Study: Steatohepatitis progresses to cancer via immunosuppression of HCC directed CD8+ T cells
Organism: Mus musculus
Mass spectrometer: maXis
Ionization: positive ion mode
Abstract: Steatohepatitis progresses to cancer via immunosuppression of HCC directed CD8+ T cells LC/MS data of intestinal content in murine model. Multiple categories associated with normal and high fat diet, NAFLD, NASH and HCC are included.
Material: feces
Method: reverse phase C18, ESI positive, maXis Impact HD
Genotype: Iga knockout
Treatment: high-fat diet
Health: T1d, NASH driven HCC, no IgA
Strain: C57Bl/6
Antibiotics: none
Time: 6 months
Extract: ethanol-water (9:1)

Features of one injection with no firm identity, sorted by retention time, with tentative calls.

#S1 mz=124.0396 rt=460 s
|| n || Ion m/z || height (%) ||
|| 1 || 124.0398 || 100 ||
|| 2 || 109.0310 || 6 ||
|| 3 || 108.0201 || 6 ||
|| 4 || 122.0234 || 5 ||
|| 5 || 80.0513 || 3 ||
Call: Ion formula probably C6H6NO2+. This scan alone may not settle the call.

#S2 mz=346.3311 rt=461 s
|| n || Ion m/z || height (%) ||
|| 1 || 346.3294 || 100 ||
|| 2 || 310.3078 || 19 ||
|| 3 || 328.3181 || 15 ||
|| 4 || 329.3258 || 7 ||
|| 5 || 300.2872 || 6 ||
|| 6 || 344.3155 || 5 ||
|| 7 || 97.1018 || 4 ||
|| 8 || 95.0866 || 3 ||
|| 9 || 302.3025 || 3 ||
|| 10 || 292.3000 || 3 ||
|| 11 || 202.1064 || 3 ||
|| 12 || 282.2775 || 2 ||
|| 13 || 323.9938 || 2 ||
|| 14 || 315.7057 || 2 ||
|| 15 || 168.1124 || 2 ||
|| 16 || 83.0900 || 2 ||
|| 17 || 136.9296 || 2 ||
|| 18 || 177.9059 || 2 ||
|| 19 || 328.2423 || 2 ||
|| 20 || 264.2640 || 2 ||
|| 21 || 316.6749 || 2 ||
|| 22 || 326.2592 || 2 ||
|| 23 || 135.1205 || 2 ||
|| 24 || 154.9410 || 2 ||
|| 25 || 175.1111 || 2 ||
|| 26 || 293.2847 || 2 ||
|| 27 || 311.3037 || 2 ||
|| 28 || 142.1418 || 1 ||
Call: Ion formula probably C20H44NO3+.

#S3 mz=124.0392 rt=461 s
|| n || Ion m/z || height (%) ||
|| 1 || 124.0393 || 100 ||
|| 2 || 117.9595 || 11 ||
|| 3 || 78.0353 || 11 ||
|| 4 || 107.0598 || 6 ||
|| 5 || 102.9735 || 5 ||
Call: Ion formula probably C6H6NO2+.

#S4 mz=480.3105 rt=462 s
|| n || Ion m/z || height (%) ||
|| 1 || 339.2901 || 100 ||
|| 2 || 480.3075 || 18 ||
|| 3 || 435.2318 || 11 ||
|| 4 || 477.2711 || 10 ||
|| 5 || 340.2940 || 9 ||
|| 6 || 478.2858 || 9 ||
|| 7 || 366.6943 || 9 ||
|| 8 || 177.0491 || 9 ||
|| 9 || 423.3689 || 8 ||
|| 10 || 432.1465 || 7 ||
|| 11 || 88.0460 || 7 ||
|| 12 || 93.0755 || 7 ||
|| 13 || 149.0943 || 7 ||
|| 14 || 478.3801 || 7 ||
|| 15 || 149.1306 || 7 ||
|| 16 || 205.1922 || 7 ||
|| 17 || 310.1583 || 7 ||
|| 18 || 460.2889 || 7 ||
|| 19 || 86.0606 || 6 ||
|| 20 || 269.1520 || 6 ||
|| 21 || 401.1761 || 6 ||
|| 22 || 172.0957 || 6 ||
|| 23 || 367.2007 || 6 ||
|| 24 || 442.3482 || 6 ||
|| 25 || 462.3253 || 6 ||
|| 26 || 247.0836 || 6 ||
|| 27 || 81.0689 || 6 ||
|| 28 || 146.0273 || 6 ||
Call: Composition C23H47NO7P+; not identified further. Class: Glycerophospholipids. This scan alone may not settle the call. Confidence 0.96.
Peak assignments: 81.0689 C6H9+; 86.0606 C4H8NO+; 269.1520 C11H26O5P+; 339.2901 C21H39O3+ (loss of C2H8NO4P); 480.3075 precursor

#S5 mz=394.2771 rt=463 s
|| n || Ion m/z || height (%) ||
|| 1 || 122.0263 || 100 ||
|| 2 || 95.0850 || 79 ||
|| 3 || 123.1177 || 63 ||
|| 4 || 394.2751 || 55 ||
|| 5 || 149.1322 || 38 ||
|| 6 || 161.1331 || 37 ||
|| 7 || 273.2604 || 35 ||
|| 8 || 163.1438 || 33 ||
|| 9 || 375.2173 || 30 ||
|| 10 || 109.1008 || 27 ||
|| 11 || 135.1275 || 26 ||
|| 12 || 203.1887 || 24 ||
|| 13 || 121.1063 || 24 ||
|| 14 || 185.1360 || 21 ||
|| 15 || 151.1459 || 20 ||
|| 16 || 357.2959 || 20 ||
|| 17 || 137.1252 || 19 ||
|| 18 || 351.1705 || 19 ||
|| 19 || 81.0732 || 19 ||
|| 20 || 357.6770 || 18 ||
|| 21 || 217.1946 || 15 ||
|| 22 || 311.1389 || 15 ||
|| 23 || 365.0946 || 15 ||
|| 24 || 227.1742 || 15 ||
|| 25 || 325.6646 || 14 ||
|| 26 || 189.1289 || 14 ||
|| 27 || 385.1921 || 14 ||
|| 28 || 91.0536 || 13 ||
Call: Ion C23H40NO2S+, likely [M+H]+ of C23H39NO2S; structure open. Class: Prenol lipids. This scan alone may not settle the call. Confidence 0.90.
Peak assignments: 91.0536 C7H7+; 95.0850 C7H11+; 109.1008 C8H13+; 122.0263 C3H8NO2S+; 123.1177 C9H15+; 149.1322 C11H17+; 161.1331 C12H17+; 185.1360 C11H21S+; 217.1946 C16H25+ (loss of C7H15NO2S); 273.2604 C17H37S+ (loss of C6H3NO2); 394.2751 precursor
Ranked candidates for C23H39NO2S [M+H]+: S-geranylgeranyl-cysteine, CC(C)=CCCC(C)=CCCC(C)=CCCC(C)=CCSCC(N)C(=O)O: 9%; CC(C)=CCCC(C)=CCCC(C)=CCCC(C)=CCNC(CS)C(=O)O: 5%; other: 86%

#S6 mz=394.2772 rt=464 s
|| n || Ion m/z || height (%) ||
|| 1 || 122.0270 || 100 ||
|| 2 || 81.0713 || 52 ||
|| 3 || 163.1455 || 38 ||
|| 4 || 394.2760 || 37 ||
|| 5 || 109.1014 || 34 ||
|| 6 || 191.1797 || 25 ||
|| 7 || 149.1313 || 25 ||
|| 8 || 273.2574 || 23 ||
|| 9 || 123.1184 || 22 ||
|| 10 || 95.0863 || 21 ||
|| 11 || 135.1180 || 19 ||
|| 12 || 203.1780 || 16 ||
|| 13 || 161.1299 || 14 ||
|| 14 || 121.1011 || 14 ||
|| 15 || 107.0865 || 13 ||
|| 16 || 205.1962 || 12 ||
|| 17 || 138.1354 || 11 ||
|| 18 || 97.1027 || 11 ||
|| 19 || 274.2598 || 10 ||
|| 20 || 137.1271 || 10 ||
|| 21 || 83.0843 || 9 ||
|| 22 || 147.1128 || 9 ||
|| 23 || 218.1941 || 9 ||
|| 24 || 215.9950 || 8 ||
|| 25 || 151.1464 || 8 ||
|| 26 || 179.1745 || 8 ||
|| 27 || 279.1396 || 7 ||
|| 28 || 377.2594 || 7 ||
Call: Ion C23H40NO2S+, likely [M+H]+ of C23H39NO2S; structure open. Class: Prenol lipids. This scan alone may not settle the call. Confidence 0.93.
Peak assignments: 95.0863 C7H11+; 107.0865 C8H11+; 109.1014 C8H13+; 121.1011 C9H13+; 122.0270 C3H8NO2S+; 191.1797 C14H23+; 205.1962 C15H25+ (loss of C8H15NO2S); 218.1941 C12H28NS+ (loss of C11H12O2); 273.2574 C20H33+ (loss of C3H7NO2S); 394.2760 precursor
Ranked candidates for C23H39NO2S [M+H]+: S-geranylgeranyl-cysteine, CC(C)=CCCC(C)=CCCC(C)=CCCC(C)=CCSCC(N)C(=O)O: 9%; CC(C)=CCCC(C)=CCCC(C)=CCCC(C)=CCNC(CS)C(=O)O: 5%; other: 86%

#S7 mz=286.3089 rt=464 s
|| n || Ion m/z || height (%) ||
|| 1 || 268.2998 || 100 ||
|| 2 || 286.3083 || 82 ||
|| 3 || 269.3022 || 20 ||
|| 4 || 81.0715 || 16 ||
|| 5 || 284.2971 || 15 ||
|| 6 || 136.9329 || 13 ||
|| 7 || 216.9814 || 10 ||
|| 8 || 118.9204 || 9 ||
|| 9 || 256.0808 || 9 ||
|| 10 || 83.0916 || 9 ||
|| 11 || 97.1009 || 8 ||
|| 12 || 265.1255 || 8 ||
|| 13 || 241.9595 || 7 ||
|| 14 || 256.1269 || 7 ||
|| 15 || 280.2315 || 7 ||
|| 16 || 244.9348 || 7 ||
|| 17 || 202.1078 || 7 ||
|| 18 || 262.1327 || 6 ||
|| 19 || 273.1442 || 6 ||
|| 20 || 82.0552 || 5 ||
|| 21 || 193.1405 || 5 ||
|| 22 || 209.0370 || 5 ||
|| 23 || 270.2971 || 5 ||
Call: Ranked ion formulas (unconfirmed): C18H40NO+, score 0.40. Mass differences fit H2O to 268.2998.

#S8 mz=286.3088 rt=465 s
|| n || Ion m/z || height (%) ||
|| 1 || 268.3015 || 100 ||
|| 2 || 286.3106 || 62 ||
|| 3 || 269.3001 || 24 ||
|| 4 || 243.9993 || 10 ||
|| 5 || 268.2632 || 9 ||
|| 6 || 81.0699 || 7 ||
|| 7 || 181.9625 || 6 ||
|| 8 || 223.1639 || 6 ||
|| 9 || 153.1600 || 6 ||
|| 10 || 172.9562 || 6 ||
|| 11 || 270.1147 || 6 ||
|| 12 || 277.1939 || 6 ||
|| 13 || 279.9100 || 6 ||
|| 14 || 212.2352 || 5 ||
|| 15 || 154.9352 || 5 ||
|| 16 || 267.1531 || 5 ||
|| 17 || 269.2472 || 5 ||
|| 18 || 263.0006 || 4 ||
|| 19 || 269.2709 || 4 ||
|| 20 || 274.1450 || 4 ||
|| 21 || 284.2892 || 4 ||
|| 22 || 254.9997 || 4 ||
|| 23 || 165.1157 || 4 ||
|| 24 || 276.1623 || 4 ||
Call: Tentatively the lipid SPB 18:0;O (C18H39NO, [M+H]+). Confidence 0.52.
Peak assignments: 81.0699 C6H9+; 268.3015 C18H38N+ (loss of H2O); 286.3106 precursor

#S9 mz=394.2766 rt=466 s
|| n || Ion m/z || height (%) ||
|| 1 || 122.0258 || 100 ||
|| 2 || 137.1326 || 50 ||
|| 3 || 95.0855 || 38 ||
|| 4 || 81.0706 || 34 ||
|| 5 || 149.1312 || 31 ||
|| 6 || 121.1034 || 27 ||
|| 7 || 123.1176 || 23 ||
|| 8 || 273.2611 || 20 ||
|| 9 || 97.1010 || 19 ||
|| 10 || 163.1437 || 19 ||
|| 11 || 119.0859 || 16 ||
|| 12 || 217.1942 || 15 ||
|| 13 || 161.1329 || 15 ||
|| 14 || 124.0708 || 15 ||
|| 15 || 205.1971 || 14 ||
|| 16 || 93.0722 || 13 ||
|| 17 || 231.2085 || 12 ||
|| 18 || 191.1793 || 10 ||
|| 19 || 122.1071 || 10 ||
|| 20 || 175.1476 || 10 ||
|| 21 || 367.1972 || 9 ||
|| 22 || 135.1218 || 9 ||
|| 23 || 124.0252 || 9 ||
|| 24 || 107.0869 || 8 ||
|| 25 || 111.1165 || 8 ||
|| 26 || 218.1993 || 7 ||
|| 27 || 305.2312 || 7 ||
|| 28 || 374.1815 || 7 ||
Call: Ion formula probably C23H40NO2S+. Class: Prenol lipids. Confidence 0.81.
Peak assignments: 81.0706 C6H9+; 95.0855 C7H11+; 97.1010 C7H13+; 111.1165 C8H15+; 119.0859 C9H11+; 123.1176 C9H15+; 137.1326 C10H17+; 161.1329 C12H17+; 175.1476 C13H19+; 191.1793 C14H23+; 217.1942 C16H25+ (loss of C7H15NO2S); 273.2611 C17H37S+ (loss of C6H3NO2); 305.2312 C20H33S+ (loss of C3H7NO2)

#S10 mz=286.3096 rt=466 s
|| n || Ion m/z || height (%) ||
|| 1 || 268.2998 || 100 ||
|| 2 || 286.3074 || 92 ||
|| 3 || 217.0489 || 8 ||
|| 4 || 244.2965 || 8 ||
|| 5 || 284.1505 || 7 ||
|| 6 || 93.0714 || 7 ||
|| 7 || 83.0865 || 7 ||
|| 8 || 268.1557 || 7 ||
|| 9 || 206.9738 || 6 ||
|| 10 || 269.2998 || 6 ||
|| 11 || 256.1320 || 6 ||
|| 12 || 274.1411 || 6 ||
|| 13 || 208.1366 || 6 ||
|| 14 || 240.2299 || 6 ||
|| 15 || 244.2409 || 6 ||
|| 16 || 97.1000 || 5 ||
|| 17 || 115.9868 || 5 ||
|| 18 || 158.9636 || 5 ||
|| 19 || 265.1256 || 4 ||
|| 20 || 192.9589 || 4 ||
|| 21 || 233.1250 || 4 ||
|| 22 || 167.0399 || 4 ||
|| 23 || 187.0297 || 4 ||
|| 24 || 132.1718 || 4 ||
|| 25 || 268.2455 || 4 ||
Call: Ranked ion formulas (unconfirmed): C18H40NO+, score 0.29. Mass differences fit H2O to 268.2998.

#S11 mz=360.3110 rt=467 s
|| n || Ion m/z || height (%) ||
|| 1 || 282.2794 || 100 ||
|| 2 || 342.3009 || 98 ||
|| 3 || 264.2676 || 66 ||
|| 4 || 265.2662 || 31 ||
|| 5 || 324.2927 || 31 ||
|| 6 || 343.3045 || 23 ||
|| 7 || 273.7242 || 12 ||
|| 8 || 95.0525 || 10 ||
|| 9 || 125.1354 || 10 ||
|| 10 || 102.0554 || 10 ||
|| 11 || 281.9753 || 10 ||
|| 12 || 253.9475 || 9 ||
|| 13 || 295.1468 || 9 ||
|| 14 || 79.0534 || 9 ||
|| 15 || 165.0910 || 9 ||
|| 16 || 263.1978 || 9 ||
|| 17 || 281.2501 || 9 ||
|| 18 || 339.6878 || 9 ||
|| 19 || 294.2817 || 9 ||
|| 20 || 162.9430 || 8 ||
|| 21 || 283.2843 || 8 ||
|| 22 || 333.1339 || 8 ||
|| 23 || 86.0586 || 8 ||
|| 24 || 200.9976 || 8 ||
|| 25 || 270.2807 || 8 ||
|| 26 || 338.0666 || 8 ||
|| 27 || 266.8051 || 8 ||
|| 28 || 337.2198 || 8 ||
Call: Ion C20H42NO4+, likely [M+H]+ of C20H41NO4; structure open. Confidence 0.83.
Peak assignments: 79.0534 C6H7+; 102.0554 C4H8NO2+; 165.0910 C10H13O2+ (loss of C10H29NO2); 264.2676 C18H34N+ (loss of C2H8O4); 270.2807 C17H36NO+ (loss of C3H6O3); 282.2794 C18H36NO+ (loss of C2H6O3); 342.3009 C20H40NO3+ (loss of H2O)

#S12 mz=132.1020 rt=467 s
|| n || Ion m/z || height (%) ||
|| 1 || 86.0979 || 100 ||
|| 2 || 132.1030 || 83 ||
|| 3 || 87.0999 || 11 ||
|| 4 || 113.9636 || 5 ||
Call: Ion formula probably C6H14NO2+. This scan alone may not settle the call.

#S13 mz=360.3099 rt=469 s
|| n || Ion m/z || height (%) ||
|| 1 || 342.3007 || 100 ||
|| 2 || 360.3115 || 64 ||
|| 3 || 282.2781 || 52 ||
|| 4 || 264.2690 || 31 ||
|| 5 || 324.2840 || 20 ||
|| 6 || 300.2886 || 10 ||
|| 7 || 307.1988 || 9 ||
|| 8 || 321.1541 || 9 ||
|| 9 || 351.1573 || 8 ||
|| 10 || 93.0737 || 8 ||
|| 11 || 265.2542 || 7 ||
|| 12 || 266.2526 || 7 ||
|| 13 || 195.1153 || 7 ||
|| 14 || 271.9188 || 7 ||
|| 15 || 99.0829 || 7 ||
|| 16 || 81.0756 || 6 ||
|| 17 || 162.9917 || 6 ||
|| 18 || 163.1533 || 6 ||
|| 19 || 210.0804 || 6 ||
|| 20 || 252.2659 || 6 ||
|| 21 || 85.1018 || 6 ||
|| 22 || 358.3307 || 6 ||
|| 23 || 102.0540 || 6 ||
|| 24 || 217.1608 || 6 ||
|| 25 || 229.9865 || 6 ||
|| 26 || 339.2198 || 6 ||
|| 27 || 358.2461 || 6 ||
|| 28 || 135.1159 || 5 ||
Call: Ion C20H42NO4+, likely [M+H]+ of C20H41NO4; structure open. Confidence 0.83.
Peak assignments: 85.1018 C6H13+; 135.1159 C10H15+; 264.2690 C18H34N+ (loss of C2H8O4); 265.2542 C18H33O+ (loss of C2H9NO3); 282.2781 C18H36NO+ (loss of C2H6O3); 300.2886 C18H38NO2+ (loss of C2H4O2); 342.3007 C20H40NO3+ (loss of H2O); 360.3115 precursor

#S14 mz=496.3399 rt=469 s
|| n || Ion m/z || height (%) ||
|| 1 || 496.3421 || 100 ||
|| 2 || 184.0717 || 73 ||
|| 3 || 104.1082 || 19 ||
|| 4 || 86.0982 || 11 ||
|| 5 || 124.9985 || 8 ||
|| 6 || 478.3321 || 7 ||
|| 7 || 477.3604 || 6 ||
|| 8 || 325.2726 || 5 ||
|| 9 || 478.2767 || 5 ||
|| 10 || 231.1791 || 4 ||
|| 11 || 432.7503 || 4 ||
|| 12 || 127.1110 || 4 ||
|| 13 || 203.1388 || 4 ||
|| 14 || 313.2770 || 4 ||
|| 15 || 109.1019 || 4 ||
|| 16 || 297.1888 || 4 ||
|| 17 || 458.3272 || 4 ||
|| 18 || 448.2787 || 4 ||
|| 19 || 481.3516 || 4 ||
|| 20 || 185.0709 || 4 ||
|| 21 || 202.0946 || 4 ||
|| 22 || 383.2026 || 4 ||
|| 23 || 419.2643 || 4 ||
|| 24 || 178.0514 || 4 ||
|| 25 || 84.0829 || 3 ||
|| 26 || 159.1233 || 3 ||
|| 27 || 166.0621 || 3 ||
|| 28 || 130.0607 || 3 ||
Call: Composition C24H51NO7P+; not identified further.

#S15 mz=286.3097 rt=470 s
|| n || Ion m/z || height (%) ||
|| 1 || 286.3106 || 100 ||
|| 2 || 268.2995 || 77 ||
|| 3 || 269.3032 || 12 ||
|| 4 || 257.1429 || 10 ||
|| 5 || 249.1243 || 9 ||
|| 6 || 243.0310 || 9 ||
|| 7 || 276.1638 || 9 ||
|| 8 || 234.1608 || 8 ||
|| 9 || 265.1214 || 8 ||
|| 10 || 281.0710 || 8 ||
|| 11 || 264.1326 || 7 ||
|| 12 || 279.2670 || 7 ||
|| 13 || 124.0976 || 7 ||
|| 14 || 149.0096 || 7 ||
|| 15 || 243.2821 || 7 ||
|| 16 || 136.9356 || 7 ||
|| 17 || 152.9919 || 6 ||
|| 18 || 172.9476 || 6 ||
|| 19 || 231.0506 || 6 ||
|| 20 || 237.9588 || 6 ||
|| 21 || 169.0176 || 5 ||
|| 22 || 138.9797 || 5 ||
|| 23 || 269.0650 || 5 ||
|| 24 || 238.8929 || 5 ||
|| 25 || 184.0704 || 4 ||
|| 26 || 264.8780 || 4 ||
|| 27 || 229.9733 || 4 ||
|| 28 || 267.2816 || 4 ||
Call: Tentatively the lipid SPB 18:0;O (C18H39NO, [M+H]+). Confidence 0.52.
Peak assignments: 268.2995 C18H38N+ (loss of H2O); 286.3106 precursor

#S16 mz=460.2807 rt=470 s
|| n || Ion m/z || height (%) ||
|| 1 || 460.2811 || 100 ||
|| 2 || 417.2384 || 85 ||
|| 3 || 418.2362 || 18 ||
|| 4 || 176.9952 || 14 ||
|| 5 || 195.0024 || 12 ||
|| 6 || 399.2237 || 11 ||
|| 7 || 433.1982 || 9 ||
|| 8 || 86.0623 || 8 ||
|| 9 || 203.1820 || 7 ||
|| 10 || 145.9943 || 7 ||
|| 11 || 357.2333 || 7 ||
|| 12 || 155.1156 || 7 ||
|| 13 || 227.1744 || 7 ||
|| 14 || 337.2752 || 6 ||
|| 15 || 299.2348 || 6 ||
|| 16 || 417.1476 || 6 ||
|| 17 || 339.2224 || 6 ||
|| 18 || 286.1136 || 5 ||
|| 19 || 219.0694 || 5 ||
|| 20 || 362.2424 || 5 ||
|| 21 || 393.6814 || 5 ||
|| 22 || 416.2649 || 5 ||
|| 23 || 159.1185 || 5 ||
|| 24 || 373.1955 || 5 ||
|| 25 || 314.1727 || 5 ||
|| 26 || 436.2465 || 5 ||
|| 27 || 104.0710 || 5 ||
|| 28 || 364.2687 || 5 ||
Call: Tentatively the lipid LPE O-16:1 (C21H44NO6P, [M+Na]+). This scan alone may not settle the call. Confidence 0.60.
Peak assignments: 104.0710 C4H10NO2+; 195.0024 C3H9NaO6P+; 314.1727 C12H29NO6P+ (loss of C9H15Na); 362.2424 C16H38NNaO4P+ (loss of C5H6O2); 417.2384 C19H39NaO6P+ (loss of C2H5N); 460.2811 precursor

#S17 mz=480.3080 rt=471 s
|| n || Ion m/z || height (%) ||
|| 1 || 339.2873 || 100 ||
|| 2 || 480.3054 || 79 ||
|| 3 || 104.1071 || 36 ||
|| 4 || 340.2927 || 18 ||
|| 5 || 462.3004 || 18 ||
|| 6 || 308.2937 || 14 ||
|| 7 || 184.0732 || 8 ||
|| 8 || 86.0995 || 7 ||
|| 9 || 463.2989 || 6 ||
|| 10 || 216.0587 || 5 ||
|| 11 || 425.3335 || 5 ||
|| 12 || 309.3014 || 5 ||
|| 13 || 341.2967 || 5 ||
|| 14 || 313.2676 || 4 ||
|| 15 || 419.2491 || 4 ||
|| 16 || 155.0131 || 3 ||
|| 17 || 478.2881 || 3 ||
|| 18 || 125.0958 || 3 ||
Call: Composition C23H47NO7P+; not identified further. This scan alone may not settle the call.

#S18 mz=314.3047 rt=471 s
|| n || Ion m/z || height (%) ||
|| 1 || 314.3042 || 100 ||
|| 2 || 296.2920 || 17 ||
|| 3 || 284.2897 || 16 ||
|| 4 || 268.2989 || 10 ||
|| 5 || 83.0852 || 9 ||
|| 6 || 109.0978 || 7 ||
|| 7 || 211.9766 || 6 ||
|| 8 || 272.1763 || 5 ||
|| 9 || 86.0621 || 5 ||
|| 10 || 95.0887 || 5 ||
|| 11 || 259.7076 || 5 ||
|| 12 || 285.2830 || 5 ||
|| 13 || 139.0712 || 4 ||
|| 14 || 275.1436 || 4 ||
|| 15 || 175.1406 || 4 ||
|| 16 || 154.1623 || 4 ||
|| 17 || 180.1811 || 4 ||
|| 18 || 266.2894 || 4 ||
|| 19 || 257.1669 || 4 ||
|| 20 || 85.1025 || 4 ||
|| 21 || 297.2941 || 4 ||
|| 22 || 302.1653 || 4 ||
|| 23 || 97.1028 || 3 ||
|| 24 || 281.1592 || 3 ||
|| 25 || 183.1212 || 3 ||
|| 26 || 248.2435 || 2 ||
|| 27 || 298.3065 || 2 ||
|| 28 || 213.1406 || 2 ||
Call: Ion C19H40NO2+, likely [M+H]+ of C19H39NO2; structure open.

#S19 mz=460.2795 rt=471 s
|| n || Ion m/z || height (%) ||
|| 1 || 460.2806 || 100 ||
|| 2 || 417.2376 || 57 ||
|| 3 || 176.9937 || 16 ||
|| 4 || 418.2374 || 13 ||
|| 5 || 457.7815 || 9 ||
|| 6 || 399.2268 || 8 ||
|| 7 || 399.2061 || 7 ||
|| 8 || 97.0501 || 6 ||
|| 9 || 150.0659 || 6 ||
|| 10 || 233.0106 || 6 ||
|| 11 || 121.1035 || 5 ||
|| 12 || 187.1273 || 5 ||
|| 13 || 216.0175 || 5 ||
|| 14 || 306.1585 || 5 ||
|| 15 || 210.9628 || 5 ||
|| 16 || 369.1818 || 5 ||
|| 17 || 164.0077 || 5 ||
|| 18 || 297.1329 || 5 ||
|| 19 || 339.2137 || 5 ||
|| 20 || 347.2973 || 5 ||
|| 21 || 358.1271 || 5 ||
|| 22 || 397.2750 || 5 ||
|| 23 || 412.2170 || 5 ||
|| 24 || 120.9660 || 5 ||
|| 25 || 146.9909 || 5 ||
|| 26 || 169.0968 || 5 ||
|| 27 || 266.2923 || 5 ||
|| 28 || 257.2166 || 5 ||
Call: Tentatively the lipid LPE O-16:1 (C21H44NO6P, [M+Na]+). Confidence 0.65.
Peak assignments: 164.0077 C2H8NNaO4P+; 399.2268 C19H37NaO5P+ (loss of C2H7NO); 417.2376 C19H39NaO6P+ (loss of C2H5N); 460.2806 precursor
